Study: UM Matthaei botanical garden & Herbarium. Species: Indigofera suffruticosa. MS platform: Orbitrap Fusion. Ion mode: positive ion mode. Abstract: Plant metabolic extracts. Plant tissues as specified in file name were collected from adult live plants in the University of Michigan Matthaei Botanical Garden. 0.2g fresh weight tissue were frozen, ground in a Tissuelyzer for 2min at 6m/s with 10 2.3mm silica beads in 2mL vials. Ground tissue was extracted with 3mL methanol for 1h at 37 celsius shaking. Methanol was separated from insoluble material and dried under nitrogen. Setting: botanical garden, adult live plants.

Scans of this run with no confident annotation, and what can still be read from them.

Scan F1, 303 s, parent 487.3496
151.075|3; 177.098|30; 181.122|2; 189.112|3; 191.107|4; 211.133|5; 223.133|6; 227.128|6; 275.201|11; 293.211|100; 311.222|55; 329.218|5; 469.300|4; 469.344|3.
C24H47N4O6+; most likely C24H46N4O6 as [M+H]+. No structure assigned. This scan alone may not settle the call.
Annotated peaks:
329.218 C15H29N4O4+
311.222 C18H31O4+
293.211 C18H29O3+
227.128 C12H19O4+
223.133 C13H19O3+
211.133 C12H19O3+
191.107 C12H15O2+
177.098 C5H13N4O3+

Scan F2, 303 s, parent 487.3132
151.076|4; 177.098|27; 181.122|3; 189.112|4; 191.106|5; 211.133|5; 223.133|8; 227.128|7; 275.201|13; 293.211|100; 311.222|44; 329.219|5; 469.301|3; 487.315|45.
Formula candidates: C23H43N4O7+ 0.11. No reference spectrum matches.

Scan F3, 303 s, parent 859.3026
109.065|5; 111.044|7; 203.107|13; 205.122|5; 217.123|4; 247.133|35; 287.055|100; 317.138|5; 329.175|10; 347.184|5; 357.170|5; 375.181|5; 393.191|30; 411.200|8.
Tentative composition C42H51O19+.
Annotated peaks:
411.200 C21H31O8+
393.191 C21H29O7+
375.181 C21H27O6+
357.170 C21H25O5+
347.184 C20H27O5+
329.175 C20H25O4+
317.138 C18H21O5+
287.055 C15H11O6+
247.133 C15H19O3+
217.123 C14H17O2+
205.122 C13H17O2+
203.107 C13H15O2+
111.044 C6H7O2+
109.065 C7H9O+

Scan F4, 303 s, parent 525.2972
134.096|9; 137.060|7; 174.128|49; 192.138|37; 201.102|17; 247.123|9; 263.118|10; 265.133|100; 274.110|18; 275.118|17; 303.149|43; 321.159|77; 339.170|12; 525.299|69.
Low-mass fragments fit 174.128 C12H16N+, 134.096 C9H12N+. Formula candidates: C30H41N2O6+ 0.12. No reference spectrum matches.

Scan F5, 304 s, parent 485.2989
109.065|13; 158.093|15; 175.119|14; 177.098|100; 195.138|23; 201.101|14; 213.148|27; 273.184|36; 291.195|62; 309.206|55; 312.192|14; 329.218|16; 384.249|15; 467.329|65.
Low-mass fragments fit 109.065 C7H9O+. Formula: undetermined. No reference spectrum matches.

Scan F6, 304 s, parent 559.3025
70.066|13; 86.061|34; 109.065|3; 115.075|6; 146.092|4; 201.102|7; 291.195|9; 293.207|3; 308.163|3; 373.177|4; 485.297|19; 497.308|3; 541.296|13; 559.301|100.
Low-mass fragments fit 146.092 C5H12N3O2+, 109.065 C7H9O+, 86.061 C4H8NO+, 70.066 C4H8N+. Possible markers: 70.066 (proline immonium). Formula: undetermined. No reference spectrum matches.

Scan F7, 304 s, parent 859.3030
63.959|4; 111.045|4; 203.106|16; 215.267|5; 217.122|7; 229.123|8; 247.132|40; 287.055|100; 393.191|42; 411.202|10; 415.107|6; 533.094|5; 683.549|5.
Tentative composition C42H51O19+.
Annotated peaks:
533.094 C24H21O14+
415.107 C14H23O14+
411.202 C21H31O8+
393.191 C21H29O7+
287.055 C15H11O6+
247.132 C15H19O3+
229.123 C15H17O2+
217.122 C14H17O2+
203.106 C13H15O2+
111.045 C6H7O2+

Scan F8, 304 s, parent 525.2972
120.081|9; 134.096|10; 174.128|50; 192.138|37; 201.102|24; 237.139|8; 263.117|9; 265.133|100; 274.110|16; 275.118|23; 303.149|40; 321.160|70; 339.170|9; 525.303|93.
Low-mass fragments fit 174.128 C12H16N+, 134.096 C9H12N+, 120.081 C8H10N+. Formula candidates: C30H41N2O6+ 0.43. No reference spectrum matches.

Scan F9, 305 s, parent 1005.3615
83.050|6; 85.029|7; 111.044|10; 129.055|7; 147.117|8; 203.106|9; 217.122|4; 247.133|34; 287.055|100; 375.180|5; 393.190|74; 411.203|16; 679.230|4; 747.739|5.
Low-mass fragments fit 147.117 C11H15+, 129.055 C6H9O3+, 111.044 C6H7O2+, 85.029 C4H5O2+, 83.050 C5H7O+. Formula: undetermined. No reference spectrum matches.

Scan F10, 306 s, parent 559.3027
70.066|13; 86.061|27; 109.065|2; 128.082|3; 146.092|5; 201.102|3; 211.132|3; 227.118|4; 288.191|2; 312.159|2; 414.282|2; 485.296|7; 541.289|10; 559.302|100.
Low-mass fragments fit 146.092 C5H12N3O2+, 128.082 C5H10N3O+, 109.065 C7H9O+, 86.061 C4H8NO+, 70.066 C4H8N+. Possible markers: 70.066 (proline immonium). Formula: undetermined. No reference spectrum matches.

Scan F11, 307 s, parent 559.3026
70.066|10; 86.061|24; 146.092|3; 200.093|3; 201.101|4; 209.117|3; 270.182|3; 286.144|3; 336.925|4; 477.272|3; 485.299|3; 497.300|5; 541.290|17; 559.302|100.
Low-mass fragments fit 146.092 C5H12N3O2+, 86.061 C4H8NO+, 70.066 C4H8N+. Possible markers: 70.066 (proline immonium). Formula candidates: C31H39N6O4+ 0.14. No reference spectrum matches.

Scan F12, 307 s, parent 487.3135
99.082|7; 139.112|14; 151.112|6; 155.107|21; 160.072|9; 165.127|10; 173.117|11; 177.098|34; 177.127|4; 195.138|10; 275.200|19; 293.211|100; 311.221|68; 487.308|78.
Low-mass fragments fit 173.117 C9H17O3+, 139.112 C9H15O+. Formula: undetermined. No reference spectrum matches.

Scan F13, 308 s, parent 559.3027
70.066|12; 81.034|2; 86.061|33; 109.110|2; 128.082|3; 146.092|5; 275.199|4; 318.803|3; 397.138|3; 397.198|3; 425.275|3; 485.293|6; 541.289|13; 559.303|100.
Low-mass fragments fit 146.092 C5H12N3O2+, 128.082 C5H10N3O+, 86.061 C4H8NO+, 81.034 C5H5O+, 70.066 C4H8N+. Possible markers: 70.066 (proline immonium). Formula: undetermined. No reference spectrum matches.

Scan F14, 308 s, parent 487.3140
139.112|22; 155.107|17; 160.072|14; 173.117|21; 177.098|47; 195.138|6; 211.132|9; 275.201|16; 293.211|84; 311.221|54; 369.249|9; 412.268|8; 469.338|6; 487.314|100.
Formula: undetermined. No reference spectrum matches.

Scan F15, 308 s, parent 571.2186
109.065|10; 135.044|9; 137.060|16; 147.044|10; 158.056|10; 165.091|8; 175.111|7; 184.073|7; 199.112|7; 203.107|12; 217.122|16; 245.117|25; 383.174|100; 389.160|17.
Low-mass fragments fit 109.065 C7H9O+. Formula: undetermined. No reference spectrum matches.

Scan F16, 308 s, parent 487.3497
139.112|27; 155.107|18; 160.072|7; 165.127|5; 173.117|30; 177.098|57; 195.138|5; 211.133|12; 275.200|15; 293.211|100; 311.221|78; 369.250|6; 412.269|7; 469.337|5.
Tentative composition C24H47N4O6+. This scan alone may not settle the call.
Annotated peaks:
469.337 C24H45N4O5+
412.269 C22H38NO6+
369.250 C18H33N4O4+
311.221 C18H31O4+
293.211 C18H29O3+
211.133 C12H19O3+
195.138 C12H19O2+
177.098 C5H13N4O3+
173.117 C9H17O3+
165.127 C11H17O+
160.072 C5H10N3O3+
155.107 C9H15O2+
139.112 C9H15O+

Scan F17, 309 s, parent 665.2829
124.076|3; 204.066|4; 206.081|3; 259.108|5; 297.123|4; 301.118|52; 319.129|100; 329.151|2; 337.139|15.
Tentative composition C33H45O14+. This ion alone may not settle the call. Much of the strong signal is not assigned to this ion.

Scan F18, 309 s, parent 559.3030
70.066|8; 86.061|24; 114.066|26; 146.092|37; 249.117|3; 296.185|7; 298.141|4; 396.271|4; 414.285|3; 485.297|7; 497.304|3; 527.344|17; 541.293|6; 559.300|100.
Mass differences fit H2O to 541.293. Low-mass fragments fit 146.092 C5H12N3O2+, 86.061 C4H8NO+, 70.066 C4H8N+. Possible markers: 70.066 (proline immonium). Formula: undetermined. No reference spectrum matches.

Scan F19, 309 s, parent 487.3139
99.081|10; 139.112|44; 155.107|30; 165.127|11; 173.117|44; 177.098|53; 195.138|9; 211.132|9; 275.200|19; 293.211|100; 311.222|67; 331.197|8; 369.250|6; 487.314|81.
Low-mass fragments fit 99.081 C6H11O+. Formula: undetermined. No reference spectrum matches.

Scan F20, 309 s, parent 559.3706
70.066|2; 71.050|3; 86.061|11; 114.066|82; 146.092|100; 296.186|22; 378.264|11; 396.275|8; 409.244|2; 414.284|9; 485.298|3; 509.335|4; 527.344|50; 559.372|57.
Mass differences fit CH4O to 527.344. Low-mass fragments fit 146.092 C5H12N3O2+, 86.061 C4H8NO+. Formula candidates: C27H51N4O8+ 0.12. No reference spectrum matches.

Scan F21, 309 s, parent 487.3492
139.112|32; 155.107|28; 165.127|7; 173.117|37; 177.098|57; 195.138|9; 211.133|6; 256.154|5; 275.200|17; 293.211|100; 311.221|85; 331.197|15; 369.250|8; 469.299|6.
Tentative composition C24H47N4O6+. This scan alone may not settle the call.
Annotated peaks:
369.250 C18H33N4O4+
331.197 C14H27N4O5+
311.221 C18H31O4+
293.211 C18H29O3+
256.154 C13H22NO4+
211.133 C12H19O3+
195.138 C12H19O2+
177.098 C5H13N4O3+
173.117 C9H17O3+
165.127 C11H17O+
155.107 C9H15O2+
139.112 C9H15O+

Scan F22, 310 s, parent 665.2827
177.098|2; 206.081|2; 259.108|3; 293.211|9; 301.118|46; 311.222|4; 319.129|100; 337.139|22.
Tentative composition C33H45O14+. This ion alone may not settle the call. Much of the strong signal is not assigned to this ion.

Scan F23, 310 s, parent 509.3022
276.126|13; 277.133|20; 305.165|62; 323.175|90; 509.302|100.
Formula candidates: C30H41N2O5+ 0.26. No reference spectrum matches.

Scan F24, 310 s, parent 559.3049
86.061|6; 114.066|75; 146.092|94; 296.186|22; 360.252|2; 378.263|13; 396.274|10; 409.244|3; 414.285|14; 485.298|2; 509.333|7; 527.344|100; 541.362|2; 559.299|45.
Low-mass fragments fit 146.092 C5H12N3O2+, 86.061 C4H8NO+. Formula: undetermined. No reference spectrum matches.

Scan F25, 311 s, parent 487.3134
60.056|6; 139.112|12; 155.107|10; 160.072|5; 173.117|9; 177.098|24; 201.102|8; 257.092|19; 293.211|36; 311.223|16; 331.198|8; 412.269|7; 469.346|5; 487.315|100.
Low-mass fragments fit 155.107 C9H15O2+, 139.112 C9H15O+. Formula: undetermined. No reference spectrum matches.

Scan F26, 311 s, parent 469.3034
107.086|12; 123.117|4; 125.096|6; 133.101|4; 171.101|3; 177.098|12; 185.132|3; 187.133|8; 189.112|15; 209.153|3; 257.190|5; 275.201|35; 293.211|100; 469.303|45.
Low-mass fragments fit 125.096 C8H13O+, 107.086 C8H11+. Formula: undetermined. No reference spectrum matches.

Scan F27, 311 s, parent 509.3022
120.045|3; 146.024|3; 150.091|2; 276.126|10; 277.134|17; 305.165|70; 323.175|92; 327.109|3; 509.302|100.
Formula candidates: C30H41N2O5+ 0.28. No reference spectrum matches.

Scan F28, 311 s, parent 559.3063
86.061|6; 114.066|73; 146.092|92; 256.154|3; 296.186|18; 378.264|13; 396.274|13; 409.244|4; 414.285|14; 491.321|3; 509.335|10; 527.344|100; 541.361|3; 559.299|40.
Tentative composition C26H48NaO11+. This scan alone may not settle the call.

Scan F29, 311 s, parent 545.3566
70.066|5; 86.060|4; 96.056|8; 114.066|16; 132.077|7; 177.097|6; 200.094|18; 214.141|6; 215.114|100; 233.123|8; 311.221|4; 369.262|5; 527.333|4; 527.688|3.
Low-mass fragments fit 114.066 C4H8N3O+, 70.066 C4H8N+. Formula: undetermined. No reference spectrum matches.
